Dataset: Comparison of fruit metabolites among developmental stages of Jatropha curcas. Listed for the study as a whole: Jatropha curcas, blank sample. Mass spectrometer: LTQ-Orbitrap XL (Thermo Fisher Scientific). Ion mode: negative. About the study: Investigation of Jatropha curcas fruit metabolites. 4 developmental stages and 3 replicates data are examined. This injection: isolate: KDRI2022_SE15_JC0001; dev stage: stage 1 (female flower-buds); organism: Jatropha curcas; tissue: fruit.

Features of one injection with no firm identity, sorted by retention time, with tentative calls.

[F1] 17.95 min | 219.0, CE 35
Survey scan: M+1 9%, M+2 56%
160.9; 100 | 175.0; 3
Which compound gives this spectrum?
Composition C8H5Cl2O3-; not identified further. A better scan would help confirm this.

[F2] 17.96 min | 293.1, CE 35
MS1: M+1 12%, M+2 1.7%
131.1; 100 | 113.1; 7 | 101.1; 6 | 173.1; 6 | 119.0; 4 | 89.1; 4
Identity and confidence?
Composition C12H21O8-; not identified further. A better scan would help confirm this.

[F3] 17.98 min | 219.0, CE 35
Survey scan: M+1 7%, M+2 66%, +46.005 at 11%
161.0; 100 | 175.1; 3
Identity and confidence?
Composition C8H5Cl2O3-; not identified further.

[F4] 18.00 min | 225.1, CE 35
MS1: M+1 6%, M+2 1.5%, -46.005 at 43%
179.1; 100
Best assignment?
Tentative composition C7H13O8-. A better scan would help confirm this.

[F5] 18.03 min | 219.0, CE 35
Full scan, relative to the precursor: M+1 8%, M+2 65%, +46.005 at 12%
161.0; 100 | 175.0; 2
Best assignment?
Tentatively 2,4-Dichlorophenoxyacetic acid, O=C(O)COc1ccc(Cl)cc1Cl or a related isomer (C8H6Cl2O3, [M-H]-). Likely class: Benzene and substituted derivatives.
Candidates for C8H6Cl2O3 [M-H]-, with the chance of each: 0.33 2,4-Dichlorophenoxyacetic acid, O=C(O)COc1ccc(Cl)cc1Cl | 0.04 3,4-dichlorophenoxyacetic acid, O=C(O)COc1ccc(Cl)c(Cl)c1 | 0.63 other

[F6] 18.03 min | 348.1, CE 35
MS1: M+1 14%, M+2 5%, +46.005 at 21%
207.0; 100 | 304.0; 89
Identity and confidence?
Tentatively Ampicillin, CC1(C)SC2C(NC(=O)C(N)c3ccccc3)C(=O)N2C1C(=O)O or a related isomer (C16H19N3O4S, [M-H]-). A better scan would help confirm this.
Candidates for C16H19N3O4S [M-H]-, with the chance of each: 0.54 Ampicillin, CC1(C)SC2C(NC(=O)C(N)c3ccccc3)C(=O)N2C1C(=O)O | 0.04 Penicillin T, CC1(C)SC2C(NC(=O)Cc3ccc(N)cc3)C(=O)N2C1C(=O)O | 0.42 other

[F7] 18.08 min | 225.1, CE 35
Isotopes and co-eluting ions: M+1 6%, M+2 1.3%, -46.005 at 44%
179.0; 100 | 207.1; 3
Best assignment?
Tentative composition C7H13O8-. A better scan would help confirm this.

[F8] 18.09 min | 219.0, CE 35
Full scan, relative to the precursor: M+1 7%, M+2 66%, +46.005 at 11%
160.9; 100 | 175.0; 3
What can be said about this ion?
Tentative composition C8H5Cl2O3-.
